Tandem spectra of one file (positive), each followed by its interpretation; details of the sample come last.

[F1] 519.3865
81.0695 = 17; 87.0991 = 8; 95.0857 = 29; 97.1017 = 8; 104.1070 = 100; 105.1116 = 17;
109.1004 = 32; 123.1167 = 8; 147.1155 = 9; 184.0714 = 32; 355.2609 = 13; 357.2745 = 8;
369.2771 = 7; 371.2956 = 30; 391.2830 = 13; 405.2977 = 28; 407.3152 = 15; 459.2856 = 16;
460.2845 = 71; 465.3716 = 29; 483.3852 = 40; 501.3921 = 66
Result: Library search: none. No confident formula. Low-mass fragments fit 123.1167 C9H15+, 104.1070 C5H14NO+, 95.0857 C7H11+, 81.0695 C6H9+.

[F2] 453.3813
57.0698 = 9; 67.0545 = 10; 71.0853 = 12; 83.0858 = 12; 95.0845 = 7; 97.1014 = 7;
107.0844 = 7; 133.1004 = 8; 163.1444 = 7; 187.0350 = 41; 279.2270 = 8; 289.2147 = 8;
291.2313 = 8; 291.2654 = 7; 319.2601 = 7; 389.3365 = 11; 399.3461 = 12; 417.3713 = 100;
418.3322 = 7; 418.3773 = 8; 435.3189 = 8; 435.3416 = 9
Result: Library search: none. No confident formula. Low-mass fragments fit 97.1014 C7H13+, 83.0858 C6H11+, 71.0853 C5H11+, 67.0545 C5H7+, 57.0698 C4H9+.

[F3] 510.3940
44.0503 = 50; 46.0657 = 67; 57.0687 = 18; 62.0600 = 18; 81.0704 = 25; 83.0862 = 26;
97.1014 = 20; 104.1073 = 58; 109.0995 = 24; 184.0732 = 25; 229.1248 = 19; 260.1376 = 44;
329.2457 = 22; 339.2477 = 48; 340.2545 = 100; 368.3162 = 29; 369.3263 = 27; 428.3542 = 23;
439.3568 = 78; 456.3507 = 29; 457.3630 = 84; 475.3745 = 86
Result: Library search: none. No confident formula. Low-mass fragments fit 104.1073 C5H14NO+, 97.1014 C7H13+, 62.0600 C2H8NO+.

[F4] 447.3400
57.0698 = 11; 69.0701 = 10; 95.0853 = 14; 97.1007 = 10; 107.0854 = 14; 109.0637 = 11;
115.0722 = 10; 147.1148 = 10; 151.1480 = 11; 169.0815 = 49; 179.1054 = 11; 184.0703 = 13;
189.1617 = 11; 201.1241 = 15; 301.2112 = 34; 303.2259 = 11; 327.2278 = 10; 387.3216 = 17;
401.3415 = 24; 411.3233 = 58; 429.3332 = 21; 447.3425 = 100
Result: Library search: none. No confident formula. Low-mass fragments fit 151.1480 C11H19+, 107.0854 C8H11+, 97.1007 C7H13+, 95.0853 C7H11+, 69.0701 C5H9+, 57.0698 C4H9+.

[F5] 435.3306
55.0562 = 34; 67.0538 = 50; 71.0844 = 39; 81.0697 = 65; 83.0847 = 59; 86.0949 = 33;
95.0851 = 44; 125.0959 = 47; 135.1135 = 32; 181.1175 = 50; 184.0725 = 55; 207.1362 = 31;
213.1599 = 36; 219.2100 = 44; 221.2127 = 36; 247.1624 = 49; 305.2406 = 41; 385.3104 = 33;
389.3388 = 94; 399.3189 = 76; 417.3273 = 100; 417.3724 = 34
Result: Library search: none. No confident formula. Low-mass fragments fit 125.0959 C8H13O+, 95.0851 C7H11+, 81.0697 C6H9+, 67.0538 C5H7+.

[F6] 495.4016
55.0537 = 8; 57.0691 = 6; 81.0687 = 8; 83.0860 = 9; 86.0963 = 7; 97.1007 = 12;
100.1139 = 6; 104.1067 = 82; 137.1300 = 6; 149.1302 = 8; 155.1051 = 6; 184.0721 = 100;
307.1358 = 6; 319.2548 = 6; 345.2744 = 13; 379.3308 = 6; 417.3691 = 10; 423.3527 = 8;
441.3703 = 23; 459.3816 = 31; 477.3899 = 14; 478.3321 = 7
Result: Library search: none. No confident formula. Precursor loses H2O to 477.3899, 3 H2O to 441.3703. Low-mass fragments fit 104.1067 C5H14NO+, 97.1007 C7H13+, 86.0963 C5H12N+, 55.0537 C4H7+.

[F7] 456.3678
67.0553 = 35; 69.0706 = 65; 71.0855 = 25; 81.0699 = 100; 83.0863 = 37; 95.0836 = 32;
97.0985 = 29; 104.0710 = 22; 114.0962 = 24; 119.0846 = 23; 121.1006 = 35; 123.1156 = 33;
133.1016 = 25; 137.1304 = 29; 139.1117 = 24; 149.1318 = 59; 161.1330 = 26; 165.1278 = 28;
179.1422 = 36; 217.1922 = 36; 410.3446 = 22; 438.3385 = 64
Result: Ion formula probably C26H50NO5+.

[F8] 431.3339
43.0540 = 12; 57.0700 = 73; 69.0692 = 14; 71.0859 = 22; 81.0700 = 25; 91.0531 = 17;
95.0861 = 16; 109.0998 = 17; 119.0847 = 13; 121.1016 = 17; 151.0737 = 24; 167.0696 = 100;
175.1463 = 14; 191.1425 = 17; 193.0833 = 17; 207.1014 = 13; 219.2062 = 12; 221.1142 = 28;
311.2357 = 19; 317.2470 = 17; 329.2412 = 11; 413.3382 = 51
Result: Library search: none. No confident formula. Low-mass fragments fit 81.0700 C6H9+, 57.0700 C4H9+, 43.0540 C3H7+.

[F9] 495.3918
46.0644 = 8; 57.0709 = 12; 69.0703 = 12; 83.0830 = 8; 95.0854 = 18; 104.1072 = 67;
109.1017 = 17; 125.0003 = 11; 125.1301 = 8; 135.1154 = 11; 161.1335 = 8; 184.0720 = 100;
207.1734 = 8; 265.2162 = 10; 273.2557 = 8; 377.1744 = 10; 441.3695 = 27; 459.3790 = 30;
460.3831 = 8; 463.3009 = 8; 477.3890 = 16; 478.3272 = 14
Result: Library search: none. No confident formula. Low-mass fragments fit 104.1072 C5H14NO+, 95.0854 C7H11+.

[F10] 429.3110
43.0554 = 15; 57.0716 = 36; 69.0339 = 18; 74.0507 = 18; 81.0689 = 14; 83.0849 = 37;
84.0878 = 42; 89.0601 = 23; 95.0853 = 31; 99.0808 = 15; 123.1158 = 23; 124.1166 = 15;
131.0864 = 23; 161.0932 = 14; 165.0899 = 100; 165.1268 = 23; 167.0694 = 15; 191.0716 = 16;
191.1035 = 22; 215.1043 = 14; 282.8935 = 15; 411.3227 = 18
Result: Ion formula probably C26H41N2O3+.

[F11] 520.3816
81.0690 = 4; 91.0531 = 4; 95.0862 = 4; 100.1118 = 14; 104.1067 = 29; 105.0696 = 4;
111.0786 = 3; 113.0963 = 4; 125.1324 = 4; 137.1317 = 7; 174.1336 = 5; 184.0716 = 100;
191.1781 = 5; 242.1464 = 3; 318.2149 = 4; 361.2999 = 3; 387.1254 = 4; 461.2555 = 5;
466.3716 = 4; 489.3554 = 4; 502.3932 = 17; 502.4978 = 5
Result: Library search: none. No confident formula. Low-mass fragments fit 104.1067 C5H14NO+, 100.1118 C6H14N+.

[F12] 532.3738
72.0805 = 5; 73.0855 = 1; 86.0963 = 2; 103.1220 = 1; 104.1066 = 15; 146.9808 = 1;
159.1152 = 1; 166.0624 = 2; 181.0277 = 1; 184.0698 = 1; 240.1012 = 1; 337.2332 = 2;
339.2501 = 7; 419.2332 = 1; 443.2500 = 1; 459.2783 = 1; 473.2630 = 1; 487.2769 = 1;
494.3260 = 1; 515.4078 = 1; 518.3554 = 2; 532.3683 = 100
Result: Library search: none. Tentative formulas, best first: C26H56NNaO6P+, score 0.81. Top candidate: [M+Na]+ of C26H56NO6P. Under C26H56NNaO6P+: assigned ions: 146.9808 C2H5NaO4P+, 104.1066 C5H14NO+, 86.0963 C5H12N+, 72.0805 C4H10N+.

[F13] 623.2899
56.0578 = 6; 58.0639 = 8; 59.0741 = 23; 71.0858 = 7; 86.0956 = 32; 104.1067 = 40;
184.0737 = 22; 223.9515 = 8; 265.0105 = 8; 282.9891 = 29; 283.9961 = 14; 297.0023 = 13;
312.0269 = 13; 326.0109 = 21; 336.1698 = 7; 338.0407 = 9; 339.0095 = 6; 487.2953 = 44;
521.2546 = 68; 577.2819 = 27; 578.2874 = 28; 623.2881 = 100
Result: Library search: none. No confident formula. Low-mass fragments fit 104.1067 C5H14NO+, 71.0858 C5H11+.

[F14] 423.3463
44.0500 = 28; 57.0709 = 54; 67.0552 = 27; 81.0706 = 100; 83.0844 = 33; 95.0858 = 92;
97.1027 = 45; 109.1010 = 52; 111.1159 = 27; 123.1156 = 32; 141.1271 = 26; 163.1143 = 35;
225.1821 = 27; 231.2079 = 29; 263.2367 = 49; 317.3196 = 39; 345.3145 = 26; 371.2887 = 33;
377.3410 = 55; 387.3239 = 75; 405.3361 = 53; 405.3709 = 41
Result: Ion formula C26H47O4+; adduct and structure open.

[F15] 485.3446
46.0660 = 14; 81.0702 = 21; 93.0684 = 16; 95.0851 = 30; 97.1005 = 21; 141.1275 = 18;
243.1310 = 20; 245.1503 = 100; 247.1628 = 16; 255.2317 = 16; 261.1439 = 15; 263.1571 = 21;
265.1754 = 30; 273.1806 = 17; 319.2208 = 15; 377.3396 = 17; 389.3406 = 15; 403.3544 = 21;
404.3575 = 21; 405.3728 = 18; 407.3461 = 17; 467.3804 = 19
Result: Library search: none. No confident formula. Low-mass fragments fit 141.1275 C9H17O+, 97.1005 C7H13+, 95.0851 C7H11+, 81.0702 C6H9+.

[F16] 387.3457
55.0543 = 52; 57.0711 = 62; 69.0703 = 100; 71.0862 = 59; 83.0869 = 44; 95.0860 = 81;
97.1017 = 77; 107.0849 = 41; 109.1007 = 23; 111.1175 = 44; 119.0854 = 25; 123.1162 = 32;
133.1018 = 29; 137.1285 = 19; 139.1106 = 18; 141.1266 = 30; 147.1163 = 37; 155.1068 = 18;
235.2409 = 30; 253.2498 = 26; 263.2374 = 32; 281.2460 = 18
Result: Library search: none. No confident formula. Low-mass fragments fit 155.1068 C9H15O2+, 147.1163 C11H15+, 123.1162 C9H15+, 119.0854 C9H11+, 109.1007 C8H13+, 107.0849 C8H11+, 55.0543 C4H7+.

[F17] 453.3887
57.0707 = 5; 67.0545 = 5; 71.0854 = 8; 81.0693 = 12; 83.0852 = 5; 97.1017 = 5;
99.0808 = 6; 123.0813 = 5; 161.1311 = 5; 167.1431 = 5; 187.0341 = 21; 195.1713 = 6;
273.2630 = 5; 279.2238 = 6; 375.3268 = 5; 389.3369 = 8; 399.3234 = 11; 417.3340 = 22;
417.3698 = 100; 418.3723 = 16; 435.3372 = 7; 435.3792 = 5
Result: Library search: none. No confident formula. Low-mass fragments fit 167.1431 C11H19O+, 83.0852 C6H11+, 81.0693 C6H9+, 71.0854 C5H11+, 67.0545 C5H7+.

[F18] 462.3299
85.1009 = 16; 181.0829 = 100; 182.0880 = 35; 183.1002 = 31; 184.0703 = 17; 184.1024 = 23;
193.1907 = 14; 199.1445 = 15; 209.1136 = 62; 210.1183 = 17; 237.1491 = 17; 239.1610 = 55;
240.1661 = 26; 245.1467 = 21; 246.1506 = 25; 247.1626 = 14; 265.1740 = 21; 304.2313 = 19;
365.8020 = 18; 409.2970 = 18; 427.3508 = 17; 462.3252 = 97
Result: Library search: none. No confident formula. Low-mass fragments fit 85.1009 C6H13+.

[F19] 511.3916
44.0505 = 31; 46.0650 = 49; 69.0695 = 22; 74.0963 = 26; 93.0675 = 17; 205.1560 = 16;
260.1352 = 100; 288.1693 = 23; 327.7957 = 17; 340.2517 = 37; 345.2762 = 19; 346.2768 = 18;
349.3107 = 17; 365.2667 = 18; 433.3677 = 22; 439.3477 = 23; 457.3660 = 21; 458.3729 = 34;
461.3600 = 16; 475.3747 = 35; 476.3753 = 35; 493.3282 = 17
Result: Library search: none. No confident formula. Low-mass fragments fit 74.0963 C4H12N+, 69.0695 C5H9+, 46.0650 C2H8N+.

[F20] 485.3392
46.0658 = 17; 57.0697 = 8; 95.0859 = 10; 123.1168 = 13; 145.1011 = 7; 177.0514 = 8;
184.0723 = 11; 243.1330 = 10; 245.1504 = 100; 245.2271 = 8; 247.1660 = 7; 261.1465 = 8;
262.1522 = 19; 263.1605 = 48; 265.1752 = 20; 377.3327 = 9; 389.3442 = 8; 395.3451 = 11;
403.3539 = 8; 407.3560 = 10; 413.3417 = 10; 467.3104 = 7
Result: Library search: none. No confident formula. Low-mass fragments fit 145.1011 C11H13+, 123.1168 C9H15+, 57.0697 C4H9+.

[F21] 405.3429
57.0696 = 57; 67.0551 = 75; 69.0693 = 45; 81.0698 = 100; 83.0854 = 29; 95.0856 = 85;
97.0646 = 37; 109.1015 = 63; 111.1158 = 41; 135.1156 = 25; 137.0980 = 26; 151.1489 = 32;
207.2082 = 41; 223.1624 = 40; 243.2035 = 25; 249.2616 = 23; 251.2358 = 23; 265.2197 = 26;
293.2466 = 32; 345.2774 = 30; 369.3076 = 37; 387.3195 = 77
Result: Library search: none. No confident formula. Low-mass fragments fit 97.0646 C6H9O+, 95.0856 C7H11+, 83.0854 C6H11+, 81.0698 C6H9+, 69.0693 C5H9+, 57.0696 C4H9+.

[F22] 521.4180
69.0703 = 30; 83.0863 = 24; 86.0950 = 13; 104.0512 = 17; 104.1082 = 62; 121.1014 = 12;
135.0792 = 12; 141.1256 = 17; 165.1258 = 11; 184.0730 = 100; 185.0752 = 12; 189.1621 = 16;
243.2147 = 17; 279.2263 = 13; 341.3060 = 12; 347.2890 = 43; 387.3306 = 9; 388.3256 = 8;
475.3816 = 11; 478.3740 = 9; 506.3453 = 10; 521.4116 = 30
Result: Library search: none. No confident formula. Low-mass fragments fit 121.1014 C9H13+.

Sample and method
Species: Homo sapiens
Instrument: 6545 Q-TOF LC/MS
Study: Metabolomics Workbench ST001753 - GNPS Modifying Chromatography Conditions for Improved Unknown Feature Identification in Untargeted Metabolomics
Tags: GNPS
Accession: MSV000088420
